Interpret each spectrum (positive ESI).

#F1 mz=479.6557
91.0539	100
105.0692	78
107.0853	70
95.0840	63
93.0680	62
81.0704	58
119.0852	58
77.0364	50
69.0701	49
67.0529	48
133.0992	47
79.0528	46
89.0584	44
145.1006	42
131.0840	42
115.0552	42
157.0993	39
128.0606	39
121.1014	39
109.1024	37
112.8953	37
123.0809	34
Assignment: Low-mass fragments fit 123.0809 C8H11O+, 121.1014 C9H13+, 119.0852 C9H11+, 107.0853 C8H11+, 91.0539 C7H7+, 81.0704 C6H9+, 69.0701 C5H9+. Often a marker: 91.0539 (benzyl or tropylium); isomers are possible. No confident formula. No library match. Observed at 8.7 min.

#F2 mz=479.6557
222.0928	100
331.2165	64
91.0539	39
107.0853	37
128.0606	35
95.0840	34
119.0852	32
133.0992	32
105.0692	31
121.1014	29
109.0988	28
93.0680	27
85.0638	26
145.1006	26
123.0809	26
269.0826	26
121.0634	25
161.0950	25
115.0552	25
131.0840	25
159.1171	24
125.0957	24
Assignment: Low-mass fragments fit 159.1171 C12H15+, 125.0957 C8H13O+, 123.0809 C8H11O+, 121.1014 C9H13+, 119.0852 C9H11+, 107.0853 C8H11+, 91.0539 C7H7+. Often a marker: 91.0539 (benzyl or tropylium); isomers are possible. No confident formula. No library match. Observed at 8.7 min.

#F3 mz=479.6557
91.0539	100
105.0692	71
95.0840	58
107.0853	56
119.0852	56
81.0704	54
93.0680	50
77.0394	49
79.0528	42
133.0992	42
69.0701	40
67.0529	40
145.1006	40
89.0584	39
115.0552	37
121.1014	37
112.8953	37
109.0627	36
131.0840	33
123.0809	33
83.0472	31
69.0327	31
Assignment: Low-mass fragments fit 123.0809 C8H11O+, 121.1014 C9H13+, 119.0852 C9H11+, 107.0853 C8H11+, 91.0539 C7H7+, 81.0704 C6H9+, 69.0701 C5H9+. Often a marker: 91.0539 (benzyl or tropylium); isomers are possible. No confident formula. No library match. Observed at 8.7 min.

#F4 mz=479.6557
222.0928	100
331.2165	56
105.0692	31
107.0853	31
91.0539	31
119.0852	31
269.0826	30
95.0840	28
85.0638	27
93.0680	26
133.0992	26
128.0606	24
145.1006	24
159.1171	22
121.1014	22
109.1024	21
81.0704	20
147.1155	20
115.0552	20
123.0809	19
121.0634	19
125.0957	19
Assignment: Low-mass fragments fit 159.1171 C12H15+, 125.0957 C8H13O+, 123.0809 C8H11O+, 121.1014 C9H13+, 119.0852 C9H11+, 107.0853 C8H11+, 91.0539 C7H7+, 81.0704 C6H9+. Often a marker: 91.0539 (benzyl or tropylium); isomers are possible. No confident formula. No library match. Observed at 8.7 min.

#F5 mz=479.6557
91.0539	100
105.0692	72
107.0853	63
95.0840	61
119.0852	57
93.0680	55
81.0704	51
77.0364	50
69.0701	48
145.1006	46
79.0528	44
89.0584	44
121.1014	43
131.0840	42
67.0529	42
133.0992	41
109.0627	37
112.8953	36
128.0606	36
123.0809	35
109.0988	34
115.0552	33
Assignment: Low-mass fragments fit 123.0809 C8H11O+, 121.1014 C9H13+, 119.0852 C9H11+, 107.0853 C8H11+, 91.0539 C7H7+, 81.0704 C6H9+, 69.0701 C5H9+. Often a marker: 91.0539 (benzyl or tropylium); isomers are possible. No confident formula. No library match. Observed at 8.7 min.

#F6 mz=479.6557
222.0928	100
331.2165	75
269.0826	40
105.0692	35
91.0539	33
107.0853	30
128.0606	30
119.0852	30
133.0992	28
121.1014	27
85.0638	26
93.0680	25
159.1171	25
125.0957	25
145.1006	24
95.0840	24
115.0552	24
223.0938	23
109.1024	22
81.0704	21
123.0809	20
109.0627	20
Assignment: Low-mass fragments fit 159.1171 C12H15+, 125.0957 C8H13O+, 123.0809 C8H11O+, 121.1014 C9H13+, 119.0852 C9H11+, 107.0853 C8H11+, 91.0539 C7H7+, 81.0704 C6H9+. Often a marker: 91.0539 (benzyl or tropylium); isomers are possible. No confident formula. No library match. Observed at 8.8 min.

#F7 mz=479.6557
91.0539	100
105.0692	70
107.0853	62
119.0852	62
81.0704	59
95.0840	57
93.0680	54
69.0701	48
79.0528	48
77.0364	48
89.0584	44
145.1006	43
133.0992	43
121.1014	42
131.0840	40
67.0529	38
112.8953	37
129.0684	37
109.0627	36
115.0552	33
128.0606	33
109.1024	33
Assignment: Low-mass fragments fit 121.1014 C9H13+, 119.0852 C9H11+, 107.0853 C8H11+, 91.0539 C7H7+, 81.0704 C6H9+, 69.0701 C5H9+. Often a marker: 91.0539 (benzyl or tropylium); isomers are possible. No confident formula. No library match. Observed at 8.8 min.

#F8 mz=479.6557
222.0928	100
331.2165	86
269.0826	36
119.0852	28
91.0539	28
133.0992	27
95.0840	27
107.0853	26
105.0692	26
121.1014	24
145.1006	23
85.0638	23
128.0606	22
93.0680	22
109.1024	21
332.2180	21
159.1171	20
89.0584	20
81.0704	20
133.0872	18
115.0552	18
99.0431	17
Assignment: Low-mass fragments fit 159.1171 C12H15+, 121.1014 C9H13+, 119.0852 C9H11+, 107.0853 C8H11+, 91.0539 C7H7+, 81.0704 C6H9+. Often a marker: 91.0539 (benzyl or tropylium); isomers are possible. No confident formula. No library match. Observed at 8.8 min.

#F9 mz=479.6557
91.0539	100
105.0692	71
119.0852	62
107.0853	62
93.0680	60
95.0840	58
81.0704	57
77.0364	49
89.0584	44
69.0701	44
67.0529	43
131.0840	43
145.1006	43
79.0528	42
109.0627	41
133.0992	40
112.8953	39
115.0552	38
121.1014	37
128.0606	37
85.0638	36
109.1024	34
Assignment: Low-mass fragments fit 121.1014 C9H13+, 119.0852 C9H11+, 107.0853 C8H11+, 91.0539 C7H7+, 81.0704 C6H9+, 69.0701 C5H9+. Often a marker: 91.0539 (benzyl or tropylium); isomers are possible. No confident formula. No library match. Observed at 8.8 min.

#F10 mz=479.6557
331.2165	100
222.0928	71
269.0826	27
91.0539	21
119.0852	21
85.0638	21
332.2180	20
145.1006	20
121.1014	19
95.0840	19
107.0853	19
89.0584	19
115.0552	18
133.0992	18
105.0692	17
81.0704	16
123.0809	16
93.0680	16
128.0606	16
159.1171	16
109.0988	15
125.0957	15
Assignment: Low-mass fragments fit 159.1171 C12H15+, 125.0957 C8H13O+, 123.0809 C8H11O+, 121.1014 C9H13+, 119.0852 C9H11+, 107.0853 C8H11+, 91.0539 C7H7+, 81.0704 C6H9+. Often a marker: 91.0539 (benzyl or tropylium); isomers are possible. No confident formula. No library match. Observed at 8.8 min.

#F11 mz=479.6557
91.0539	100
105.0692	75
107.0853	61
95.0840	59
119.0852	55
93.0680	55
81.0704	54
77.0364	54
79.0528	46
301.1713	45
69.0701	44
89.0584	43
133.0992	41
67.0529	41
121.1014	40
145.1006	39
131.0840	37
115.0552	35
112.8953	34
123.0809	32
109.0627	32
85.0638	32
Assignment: Low-mass fragments fit 123.0809 C8H11O+, 121.1014 C9H13+, 119.0852 C9H11+, 107.0853 C8H11+, 91.0539 C7H7+, 81.0704 C6H9+, 69.0701 C5H9+. Often a marker: 91.0539 (benzyl or tropylium); isomers are possible. No confident formula. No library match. Observed at 8.8 min.

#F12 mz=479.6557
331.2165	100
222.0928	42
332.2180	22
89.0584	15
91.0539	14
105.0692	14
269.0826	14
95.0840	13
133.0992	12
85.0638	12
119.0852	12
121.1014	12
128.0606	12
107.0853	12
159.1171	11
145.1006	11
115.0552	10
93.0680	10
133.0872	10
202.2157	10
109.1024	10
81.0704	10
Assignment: Low-mass fragments fit 159.1171 C12H15+, 121.1014 C9H13+, 119.0852 C9H11+, 107.0853 C8H11+, 91.0539 C7H7+, 81.0704 C6H9+. No confident formula. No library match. Observed at 8.8 min.

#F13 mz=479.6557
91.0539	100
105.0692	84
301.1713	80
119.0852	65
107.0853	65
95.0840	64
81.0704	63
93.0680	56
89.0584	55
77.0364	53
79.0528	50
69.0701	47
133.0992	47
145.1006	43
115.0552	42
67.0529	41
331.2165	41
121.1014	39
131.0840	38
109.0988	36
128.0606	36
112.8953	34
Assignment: Low-mass fragments fit 121.1014 C9H13+, 119.0852 C9H11+, 107.0853 C8H11+, 91.0539 C7H7+, 81.0704 C6H9+, 69.0701 C5H9+. Often a marker: 91.0539 (benzyl or tropylium); isomers are possible. No confident formula. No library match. Observed at 8.8 min.

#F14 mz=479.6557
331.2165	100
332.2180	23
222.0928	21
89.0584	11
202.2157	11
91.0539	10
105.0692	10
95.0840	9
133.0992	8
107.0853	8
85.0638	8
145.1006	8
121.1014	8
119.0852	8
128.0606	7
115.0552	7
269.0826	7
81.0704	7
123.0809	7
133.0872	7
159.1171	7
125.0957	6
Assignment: Low-mass fragments fit 159.1171 C12H15+, 125.0957 C8H13O+, 123.0809 C8H11O+, 121.1014 C9H13+, 119.0852 C9H11+, 107.0853 C8H11+, 91.0539 C7H7+, 81.0704 C6H9+. No confident formula. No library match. Observed at 8.8 min.

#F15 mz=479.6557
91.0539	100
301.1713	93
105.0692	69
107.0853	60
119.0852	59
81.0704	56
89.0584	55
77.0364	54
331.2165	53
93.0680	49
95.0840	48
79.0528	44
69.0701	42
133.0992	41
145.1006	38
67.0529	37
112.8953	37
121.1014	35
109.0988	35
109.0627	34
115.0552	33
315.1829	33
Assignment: Low-mass fragments fit 121.1014 C9H13+, 119.0852 C9H11+, 107.0853 C8H11+, 91.0539 C7H7+, 81.0704 C6H9+, 69.0701 C5H9+. Often a marker: 91.0539 (benzyl or tropylium); isomers are possible. No confident formula. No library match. Observed at 8.8 min.

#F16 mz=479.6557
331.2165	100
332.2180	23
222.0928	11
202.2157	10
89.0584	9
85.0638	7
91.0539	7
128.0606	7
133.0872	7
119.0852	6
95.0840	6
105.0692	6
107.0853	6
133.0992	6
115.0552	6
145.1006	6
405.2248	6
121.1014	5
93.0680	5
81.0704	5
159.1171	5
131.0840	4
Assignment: Low-mass fragments fit 121.1014 C9H13+, 119.0852 C9H11+, 107.0853 C8H11+, 91.0539 C7H7+. No confident formula. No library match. Observed at 8.8 min.

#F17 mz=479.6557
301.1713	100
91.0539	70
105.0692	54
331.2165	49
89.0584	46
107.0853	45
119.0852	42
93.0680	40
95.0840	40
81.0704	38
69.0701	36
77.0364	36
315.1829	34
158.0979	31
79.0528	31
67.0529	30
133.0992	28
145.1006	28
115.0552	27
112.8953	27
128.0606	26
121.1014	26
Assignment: Low-mass fragments fit 121.1014 C9H13+, 119.0852 C9H11+, 107.0853 C8H11+, 91.0539 C7H7+, 81.0704 C6H9+, 69.0701 C5H9+. Often a marker: 91.0539 (benzyl or tropylium); isomers are possible. No confident formula. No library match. Observed at 8.8 min.

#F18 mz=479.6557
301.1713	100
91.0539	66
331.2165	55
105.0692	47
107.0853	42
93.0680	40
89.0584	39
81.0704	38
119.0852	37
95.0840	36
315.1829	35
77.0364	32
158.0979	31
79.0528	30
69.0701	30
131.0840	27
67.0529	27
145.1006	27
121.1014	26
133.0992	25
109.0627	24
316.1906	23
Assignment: Low-mass fragments fit 121.1014 C9H13+, 119.0852 C9H11+, 107.0853 C8H11+, 91.0539 C7H7+, 81.0704 C6H9+, 69.0701 C5H9+. Often a marker: 91.0539 (benzyl or tropylium); isomers are possible. No confident formula. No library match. Observed at 8.8 min.

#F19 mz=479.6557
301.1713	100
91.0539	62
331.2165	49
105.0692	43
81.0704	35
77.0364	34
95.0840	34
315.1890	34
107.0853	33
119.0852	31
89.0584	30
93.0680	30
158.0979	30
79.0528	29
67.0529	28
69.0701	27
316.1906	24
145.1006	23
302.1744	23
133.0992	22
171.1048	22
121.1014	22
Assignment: Low-mass fragments fit 121.1014 C9H13+, 119.0852 C9H11+, 107.0853 C8H11+, 91.0539 C7H7+, 81.0704 C6H9+, 69.0701 C5H9+. Often a marker: 91.0539 (benzyl or tropylium); isomers are possible. No confident formula. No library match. Observed at 8.8 min.

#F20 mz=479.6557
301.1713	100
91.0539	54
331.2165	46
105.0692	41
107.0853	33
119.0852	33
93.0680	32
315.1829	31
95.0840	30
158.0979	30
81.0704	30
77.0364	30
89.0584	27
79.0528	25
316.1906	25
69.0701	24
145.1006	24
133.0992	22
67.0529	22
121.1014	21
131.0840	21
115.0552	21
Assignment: Low-mass fragments fit 121.1014 C9H13+, 119.0852 C9H11+, 107.0853 C8H11+, 91.0539 C7H7+, 81.0704 C6H9+, 69.0701 C5H9+. Often a marker: 91.0539 (benzyl or tropylium); isomers are possible. No confident formula. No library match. Observed at 8.8 min.

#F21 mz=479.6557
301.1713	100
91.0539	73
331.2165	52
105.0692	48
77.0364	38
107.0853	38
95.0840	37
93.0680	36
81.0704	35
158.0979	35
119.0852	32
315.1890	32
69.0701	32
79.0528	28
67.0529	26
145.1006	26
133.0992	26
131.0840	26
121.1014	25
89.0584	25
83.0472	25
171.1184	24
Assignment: Low-mass fragments fit 121.1014 C9H13+, 119.0852 C9H11+, 107.0853 C8H11+, 91.0539 C7H7+, 81.0704 C6H9+, 69.0701 C5H9+. Often a marker: 91.0539 (benzyl or tropylium); isomers are possible. No confident formula. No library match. Observed at 8.8 min.

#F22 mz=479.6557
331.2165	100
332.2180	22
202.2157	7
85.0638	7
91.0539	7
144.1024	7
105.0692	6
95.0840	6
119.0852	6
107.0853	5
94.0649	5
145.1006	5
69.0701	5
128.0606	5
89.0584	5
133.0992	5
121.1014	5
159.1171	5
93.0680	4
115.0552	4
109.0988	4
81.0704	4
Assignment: Low-mass fragments fit 144.1024 C7H14NO2+, 119.0852 C9H11+, 107.0853 C8H11+, 94.0649 C6H8N+, 91.0539 C7H7+, 69.0701 C5H9+. No confident formula. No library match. Observed at 8.8 min.

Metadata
Study organism: Water
Material: river water passive sampler extract
Method: in-house method, reversed-phase LC-HRMS
